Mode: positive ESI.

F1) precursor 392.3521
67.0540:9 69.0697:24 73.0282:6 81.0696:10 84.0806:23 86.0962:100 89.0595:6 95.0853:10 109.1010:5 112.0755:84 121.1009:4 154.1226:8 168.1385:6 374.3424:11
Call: A weak lead: FA 20:2;O amide of piperidine, C25H45NO2, [M+H]+. Estimated probability 0.61. Retention 960 s.
Peak formulas, by exact mass: m/z 67.0540 C5H7+; m/z 69.0697 C5H9+; m/z 73.0282 C3H5O2+; m/z 81.0696 C6H9+; m/z 84.0806 C5H10N+; m/z 86.0962 C5H12N+; m/z 95.0853 C7H11+; m/z 109.1010 C8H13+; m/z 112.0755 C6H10NO+; m/z 121.1009 C9H13+; m/z 154.1226 C9H16NO+; m/z 168.1385 C10H18NO+; m/z 374.3424 C25H44NO+ (loss of H2O)

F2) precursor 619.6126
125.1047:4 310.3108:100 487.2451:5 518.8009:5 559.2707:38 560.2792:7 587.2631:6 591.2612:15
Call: Best ion formula, uncertain: C40H79N2O2+. Estimated probability 0.64. Retention 980 s.
Peak formulas, by exact mass: m/z 310.3108 C20H40NO+

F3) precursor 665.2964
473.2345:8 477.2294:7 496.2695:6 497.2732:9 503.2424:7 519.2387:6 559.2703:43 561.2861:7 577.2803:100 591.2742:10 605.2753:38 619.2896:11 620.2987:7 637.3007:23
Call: Losses from the precursor: CO to 637.3007, CH2O2 to 619.2896, C2H4O2 to 605.2753. Candidate ion formulas, none certain: C38H41N4O7+ (score 0.18, explains 94%). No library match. Retention 996 s.

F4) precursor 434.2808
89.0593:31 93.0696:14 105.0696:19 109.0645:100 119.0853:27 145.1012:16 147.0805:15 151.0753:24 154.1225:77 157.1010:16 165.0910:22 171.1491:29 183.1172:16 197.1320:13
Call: Low-mass fragments fit 171.1491 C9H19N2O+, 165.0910 C10H13O2+, 157.1010 C12H13+, 154.1225 C9H16NO+, 151.0753 C9H11O2+, 145.1012 C11H13+, 119.0853 C9H11+, 109.0645 C7H9O+, 105.0696 C8H9+, 93.0696 C7H9+, 89.0593 C4H9O2+. Commonly read as 89.0593 (polyethylene glycol unit), though other structures fit. Candidate ion formulas, none certain: C27H36N3O2+ (score 0.25, explains 100%). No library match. Retention 950 s.

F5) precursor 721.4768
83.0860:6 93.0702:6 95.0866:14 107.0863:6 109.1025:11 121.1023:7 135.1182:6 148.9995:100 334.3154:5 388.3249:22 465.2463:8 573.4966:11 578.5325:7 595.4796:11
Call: Best ion formula, uncertain: C39H71NaO8P+. This ion alone may not settle the call. Estimated probability 0.73. Retention 980 s.
Peak formulas, by exact mass: m/z 83.0860 C6H11+; m/z 93.0702 C7H9+; m/z 107.0863 C8H11+

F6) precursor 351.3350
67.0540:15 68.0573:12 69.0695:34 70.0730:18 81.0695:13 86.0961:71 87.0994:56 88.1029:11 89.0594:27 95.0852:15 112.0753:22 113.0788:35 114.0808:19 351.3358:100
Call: Low-mass fragments fit 112.0753 C6H10NO+, 95.0852 C7H11+, 89.0594 C4H9O2+, 86.0961 C5H12N+, 81.0695 C6H9+, 69.0695 C5H9+, 67.0540 C5H7+. Commonly read as 89.0594 (polyethylene glycol unit), 86.0961 (leucine or isoleucine immonium), though other structures fit. No formula scored well. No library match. Retention 993 s.

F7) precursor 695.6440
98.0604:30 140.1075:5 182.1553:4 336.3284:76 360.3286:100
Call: Best ion formula, uncertain: C46H83N2O2+. This ion alone may not settle the call. Retention 984 s.

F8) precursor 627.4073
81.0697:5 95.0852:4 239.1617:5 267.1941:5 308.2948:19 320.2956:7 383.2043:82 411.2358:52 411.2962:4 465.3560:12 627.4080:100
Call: Best ion formula, uncertain: C32H60NaO10+. Estimated probability 0.70. Retention 953 s.
Peak formulas, by exact mass: m/z 81.0697 C6H9+; m/z 95.0852 C7H11+; m/z 239.1617 C12H24NaO3+; m/z 267.1941 C16H27O3+; m/z 383.2043 C18H32NaO7+; m/z 411.2358 C20H36NaO7+; m/z 465.3560 C28H49O5+; m/z 627.4080 C32H60NaO10+ (precursor)

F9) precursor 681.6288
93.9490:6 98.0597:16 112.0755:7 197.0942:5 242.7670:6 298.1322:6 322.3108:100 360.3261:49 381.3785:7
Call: Candidate ion formulas, none certain: C45H81N2O2+ (score 0.84, explains 66%). Top candidate: [M+H]+ of C45H80N2O2. Assuming C45H81N2O2+: assigned ions: 360.3261 C24H42NO+, 322.3108 C21H40NO+, 112.0755 C6H10NO+, 98.0597 C5H8NO+. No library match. Retention 984 s.

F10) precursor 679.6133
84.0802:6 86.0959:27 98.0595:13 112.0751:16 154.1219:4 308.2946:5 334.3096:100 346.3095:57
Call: Candidate ion formulas, none certain: C45H79N2O2+ (score 0.66, explains 100%). Assuming C45H79N2O2+: peaks explained: 346.3095 C23H40NO+, 334.3096 C22H40NO+, 308.2946 C20H38NO+, 154.1219 C9H16NO+, 112.0751 C6H10NO+, 98.0595 C5H8NO+, 86.0959 C5H12N+, 84.0802 C5H10N+. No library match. Retention 958 s.

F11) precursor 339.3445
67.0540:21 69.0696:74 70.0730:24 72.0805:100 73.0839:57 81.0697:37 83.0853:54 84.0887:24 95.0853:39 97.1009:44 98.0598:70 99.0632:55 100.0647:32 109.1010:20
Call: A weak lead: FA 22:1 amide, C22H43NO, [M+H]+. What was isolated is the M+1 isotope of that ion. Estimated probability 0.91. Retention 1008 s.

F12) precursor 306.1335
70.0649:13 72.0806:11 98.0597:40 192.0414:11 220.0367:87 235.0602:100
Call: [M+H]+ of C16H19NO5; a weak lead is COc1c(C=CC(=O)N2CCCC2)cc2c(c1OC)OCO2 or something close to it. Estimated probability 0.51. Retention 970 s.
Peak formulas, by exact mass: m/z 70.0649 C4H8N+; m/z 72.0806 C4H10N+; m/z 98.0597 C5H8NO+; m/z 192.0414 C10H8O4+•; m/z 220.0367 C11H8O5+•; m/z 235.0602 C12H11O5+ (loss of C4H9N)
Ranked candidates for C16H19NO5 [M+H]+: 29% COc1c(C=CC(=O)N2CCCC2)cc2c(c1OC)OCO2; 29% COc1cc(C=CC(=O)N2CCCC2)c(OC)c2c1OCO2; 42% none of these

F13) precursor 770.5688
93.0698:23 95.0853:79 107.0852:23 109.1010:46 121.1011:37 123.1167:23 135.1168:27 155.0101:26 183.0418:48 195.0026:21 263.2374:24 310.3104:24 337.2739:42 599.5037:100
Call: Best ion formula, uncertain: C43H81NO8P+. Estimated probability 0.83. Retention 978 s.
Peak formulas, by exact mass: m/z 93.0698 C7H9+; m/z 95.0853 C7H11+; m/z 107.0852 C8H11+; m/z 109.1010 C8H13+; m/z 121.1011 C9H13+; m/z 123.1167 C9H15+; m/z 135.1168 C10H15+; m/z 155.0101 C3H8O5P+; m/z 183.0418 C5H12O5P+; m/z 263.2374 C18H31O+; m/z 310.3104 C20H40NO+; m/z 337.2739 C21H37O3+; m/z 599.5037 C39H67O4+

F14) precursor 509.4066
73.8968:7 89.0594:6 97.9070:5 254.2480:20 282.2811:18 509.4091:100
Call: Composition C31H54N2NaO2+; not identified further. This ion alone may not settle the call. Retention 959 s.

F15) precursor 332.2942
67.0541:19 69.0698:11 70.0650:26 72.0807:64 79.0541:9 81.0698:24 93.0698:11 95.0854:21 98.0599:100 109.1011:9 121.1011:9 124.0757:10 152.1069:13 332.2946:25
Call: Likely formula C22H37NO ([M+H]+, ion C22H38NO+). Estimated probability 0.94. Retention 950 s.
Peak formulas, by exact mass: m/z 67.0541 C5H7+; m/z 69.0698 C5H9+; m/z 70.0650 C4H8N+; m/z 72.0807 C4H10N+; m/z 79.0541 C6H7+; m/z 81.0698 C6H9+; m/z 93.0698 C7H9+; m/z 95.0854 C7H11+; m/z 98.0599 C5H8NO+; m/z 109.1011 C8H13+; m/z 121.1011 C9H13+; m/z 124.0757 C7H10NO+; m/z 152.1069 C9H14NO+; m/z 332.2946 C22H38NO+ (precursor)

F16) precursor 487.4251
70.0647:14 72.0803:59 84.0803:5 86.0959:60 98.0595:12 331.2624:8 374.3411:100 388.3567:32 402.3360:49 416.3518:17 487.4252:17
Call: Likely formula C31H54N2O2 ([M+H]+, ion C31H55N2O2+). Likely class: Piperidines. Estimated probability 0.84. Retention 950 s.
Peak formulas, by exact mass: m/z 70.0647 C4H8N+; m/z 72.0803 C4H10N+; m/z 84.0803 C5H10N+; m/z 86.0959 C5H12N+; m/z 98.0595 C5H8NO+; m/z 331.2624 C22H35O2+; m/z 374.3411 C25H44NO+; m/z 388.3567 C26H46NO+ (loss of C5H9NO); m/z 402.3360 C26H44NO2+ (loss of C5H11N); m/z 416.3518 C27H46NO2+ (loss of C4H9N); m/z 487.4252 C31H55N2O2+ (precursor)
Ranked candidates for C31H54N2O2 [M+H]+: 15% O=C(C=CCCCCCCCCCCCCCCCCC=CC(=O)N1CCCC1)N1CCCCC1 (in silico); 85% none of these

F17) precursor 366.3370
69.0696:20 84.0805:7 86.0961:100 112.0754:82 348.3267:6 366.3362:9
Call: Likely formula C23H43NO2 ([M+H]+, ion C23H44NO2+). Estimated probability 0.96. Retention 983 s.
Peak formulas, by exact mass: m/z 69.0696 C5H9+; m/z 84.0805 C5H10N+; m/z 86.0961 C5H12N+; m/z 112.0754 C6H10NO+; m/z 348.3267 C23H42NO+ (loss of H2O); m/z 366.3362 C23H44NO2+ (precursor)

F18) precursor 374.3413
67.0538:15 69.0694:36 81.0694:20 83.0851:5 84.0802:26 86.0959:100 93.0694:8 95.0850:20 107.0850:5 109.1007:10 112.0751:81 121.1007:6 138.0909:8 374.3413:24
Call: Likely formula C25H43NO ([M+H]+, ion C25H44NO+). Likely class: Piperidines. Estimated probability 0.95. Retention 1000 s.
Peak formulas, by exact mass: m/z 67.0538 C5H7+; m/z 69.0694 C5H9+; m/z 81.0694 C6H9+; m/z 83.0851 C6H11+; m/z 84.0802 C5H10N+; m/z 86.0959 C5H12N+; m/z 93.0694 C7H9+; m/z 95.0850 C7H11+; m/z 107.0850 C8H11+; m/z 109.1007 C8H13+; m/z 112.0751 C6H10NO+; m/z 121.1007 C9H13+; m/z 138.0909 C8H12NO+; m/z 374.3413 C25H44NO+ (precursor)

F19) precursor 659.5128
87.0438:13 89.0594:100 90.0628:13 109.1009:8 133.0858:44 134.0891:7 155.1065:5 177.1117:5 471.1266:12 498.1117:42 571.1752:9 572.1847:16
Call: Best ion formula, uncertain: C33H72NO11+. What was isolated is the M+1 isotope of that ion. Estimated probability 0.52. Retention 997 s.

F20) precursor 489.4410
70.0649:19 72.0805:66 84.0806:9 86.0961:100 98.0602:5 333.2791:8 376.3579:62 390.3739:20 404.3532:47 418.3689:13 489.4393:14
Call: Candidate ion formulas, none certain: C31H57N2O2+ (score 0.87, explains 70%). Top candidate: [M+H]+ of C31H56N2O2. Assuming C31H57N2O2+: fragment formulas: 376.3579 C25H46NO+, 333.2791 C22H37O2+, 98.0602 C5H8NO+, 86.0961 C5H12N+, 84.0806 C5H10N+, 72.0805 C4H10N+, 70.0649 C4H8N+. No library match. Retention 975 s.

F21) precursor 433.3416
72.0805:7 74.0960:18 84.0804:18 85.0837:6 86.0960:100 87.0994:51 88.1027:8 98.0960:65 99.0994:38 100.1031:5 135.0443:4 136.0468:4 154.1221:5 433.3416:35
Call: Best ion formula, uncertain: C26H45N2O3+. Estimated probability 0.61. Retention 967 s.
Peak formulas, by exact mass: m/z 72.0805 C4H10N+; m/z 74.0960 C4H12N+; m/z 84.0804 C5H10N+; m/z 86.0960 C5H12N+; m/z 98.0960 C6H12N+; m/z 135.0443 C8H7O2+; m/z 154.1221 C9H16NO+; m/z 433.3416 C26H45N2O3+ (precursor)

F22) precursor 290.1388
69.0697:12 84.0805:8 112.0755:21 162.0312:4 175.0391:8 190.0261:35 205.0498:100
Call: [M+H]+ of C16H19NO4; a weak lead is COc1cc2c(cc1C=CC(=O)N1CCCCC1)OCO2 or something close to it. Estimated probability 0.52. Retention 965 s.
Peak formulas, by exact mass: m/z 69.0697 C5H9+; m/z 84.0805 C5H10N+; m/z 112.0755 C6H10NO+; m/z 175.0391 C10H7O3+; m/z 190.0261 C10H6O4+•; m/z 205.0498 C11H9O4+ (loss of C5H11N)
Ranked candidates for C16H19NO4 [M+H]+: 40% COc1cc2c(cc1C=CC(=O)N1CCCCC1)OCO2; 4% COc1cc(C=CC(=O)N2CCCCC2)cc2c1OCO2; 56% none of these

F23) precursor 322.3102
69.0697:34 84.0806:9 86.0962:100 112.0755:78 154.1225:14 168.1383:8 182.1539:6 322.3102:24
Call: A weak lead: FA 16:1 amide of piperidine, C21H39NO, [M+H]+. Estimated probability 0.66. Retention 958 s.
Peak formulas, by exact mass: m/z 69.0697 C5H9+; m/z 84.0806 C5H10N+; m/z 86.0962 C5H12N+; m/z 112.0755 C6H10NO+; m/z 154.1225 C9H16NO+; m/z 168.1383 C10H18NO+; m/z 182.1539 C11H20NO+; m/z 322.3102 C21H40NO+ (precursor)

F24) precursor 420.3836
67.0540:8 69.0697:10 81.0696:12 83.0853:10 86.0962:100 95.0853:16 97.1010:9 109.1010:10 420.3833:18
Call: A weak lead: FA 22:2;O amide of piperidine, C27H49NO2, [M+H]+. Estimated probability 0.58. Retention 995 s.
Peak formulas, by exact mass: m/z 67.0540 C5H7+; m/z 69.0697 C5H9+; m/z 81.0696 C6H9+; m/z 83.0853 C6H11+; m/z 86.0962 C5H12N+; m/z 95.0853 C7H11+; m/z 97.1010 C7H13+; m/z 109.1010 C8H13+; m/z 420.3833 C27H50NO2+ (precursor)

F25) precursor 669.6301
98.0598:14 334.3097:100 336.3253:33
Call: Candidate ion formulas, none certain: C44H81N2O2+ (score 0.83, explains 100%). Top candidate: [M+H]+ of C44H80N2O2. Assuming C44H81N2O2+: assigned ions: 336.3253 C22H42NO+, 334.3097 C22H40NO+, 98.0598 C5H8NO+. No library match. Retention 982 s.

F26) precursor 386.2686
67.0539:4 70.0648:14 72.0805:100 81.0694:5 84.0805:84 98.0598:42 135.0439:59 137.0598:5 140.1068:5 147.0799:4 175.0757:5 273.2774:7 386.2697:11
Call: [M+H]+ of C24H35NO3; a weak lead is O=C(CCCCCCCCCCC=Cc1ccc2c(c1)OCO2)N1CCCC1 or something close to it. Likely class: Benzodioxoles. Estimated probability 0.52. Retention 976 s.
Peak formulas, by exact mass: m/z 67.0539 C5H7+; m/z 70.0648 C4H8N+; m/z 72.0805 C4H10N+; m/z 81.0694 C6H9+; m/z 84.0805 C5H10N+; m/z 98.0598 C5H8NO+; m/z 135.0439 C8H7O2+; m/z 137.0598 C8H9O2+; m/z 140.1068 C8H14NO+; m/z 147.0799 C10H11O+; m/z 175.0757 C11H11O2+; m/z 386.2697 C24H36NO3+ (precursor)
Ranked candidates for C24H35NO3 [M+H]+: 32% O=C(CCCCCCCCCCC=Cc1ccc2c(c1)OCO2)N1CCCC1; 68% none of these

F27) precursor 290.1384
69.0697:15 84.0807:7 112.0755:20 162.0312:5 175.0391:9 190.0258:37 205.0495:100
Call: [M+H]+ of C16H19NO4; a weak lead is COc1cc2c(cc1C=CC(=O)N1CCCCC1)OCO2 or something close to it. Estimated probability 0.52. Retention 991 s.
Peak formulas, by exact mass: m/z 69.0697 C5H9+; m/z 84.0807 C5H10N+; m/z 112.0755 C6H10NO+; m/z 175.0391 C10H7O3+; m/z 190.0258 C10H6O4+•; m/z 205.0495 C11H9O4+ (loss of C5H11N)
Ranked candidates for C16H19NO4 [M+H]+: 40% COc1cc2c(cc1C=CC(=O)N1CCCCC1)OCO2; 4% COc1cc(C=CC(=O)N2CCCCC2)cc2c1OCO2; 56% none of these

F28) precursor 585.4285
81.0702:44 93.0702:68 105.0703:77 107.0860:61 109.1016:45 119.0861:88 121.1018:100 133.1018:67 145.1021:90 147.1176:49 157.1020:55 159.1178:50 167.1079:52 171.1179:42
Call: Low-mass fragments fit 93.0702 C7H9+, 81.0702 C6H9+. No formula scored well. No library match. Retention 962 s.

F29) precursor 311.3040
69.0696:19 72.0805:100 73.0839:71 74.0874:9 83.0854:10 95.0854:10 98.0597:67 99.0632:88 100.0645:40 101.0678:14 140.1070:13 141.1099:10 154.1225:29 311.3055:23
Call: Low-mass fragments fit 154.1225 C9H16NO+, 140.1070 C8H14NO+, 98.0597 C5H8NO+, 95.0854 C7H11+, 83.0854 C6H11+, 72.0805 C4H10N+, 69.0696 C5H9+. No formula scored well. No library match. Retention 951 s.

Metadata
Species: Piper
Instrument: Orbitrap ID-X
Preparation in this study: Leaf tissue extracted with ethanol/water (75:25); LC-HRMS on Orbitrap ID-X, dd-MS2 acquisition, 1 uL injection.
Sample: method: LC-HRMS Orbitrap ID-X, dd-MS2, 1 uL injection; extract: ethanol/water 75:25; material: leaf
Dataset: Piper Plants LC-HRMS Screening
Tags: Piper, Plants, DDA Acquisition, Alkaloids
